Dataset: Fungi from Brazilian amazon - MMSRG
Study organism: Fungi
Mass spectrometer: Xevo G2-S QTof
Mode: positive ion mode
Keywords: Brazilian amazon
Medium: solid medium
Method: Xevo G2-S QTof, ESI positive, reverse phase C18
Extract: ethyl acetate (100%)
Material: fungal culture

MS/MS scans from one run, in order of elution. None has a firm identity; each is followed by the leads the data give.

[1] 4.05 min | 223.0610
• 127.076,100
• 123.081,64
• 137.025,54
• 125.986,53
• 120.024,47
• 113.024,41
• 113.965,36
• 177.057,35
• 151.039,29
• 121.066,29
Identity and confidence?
Ion formula probably C11H11O5+.

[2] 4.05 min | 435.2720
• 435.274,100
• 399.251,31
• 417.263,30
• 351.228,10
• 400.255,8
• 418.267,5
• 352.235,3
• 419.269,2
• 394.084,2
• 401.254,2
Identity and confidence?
Ion formula probably C25H39O6+.
Annotated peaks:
- m/z 351.228 C24H31O2+
- m/z 399.251 C25H35O4+
- m/z 417.263 C25H37O5+
- m/z 435.274 C25H39O6+ (precursor)

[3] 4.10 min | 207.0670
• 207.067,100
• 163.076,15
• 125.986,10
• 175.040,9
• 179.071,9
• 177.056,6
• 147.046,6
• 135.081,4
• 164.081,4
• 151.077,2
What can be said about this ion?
Ion formula probably C11H11O4+. This ion alone may not settle the call.
Annotated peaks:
- m/z 135.081 C9H11O+
- m/z 163.076 C10H11O2+
- m/z 175.040 C10H7O3+
- m/z 177.056 C10H9O3+
- m/z 179.071 C10H11O3+
- m/z 207.067 C11H11O4+ (precursor)
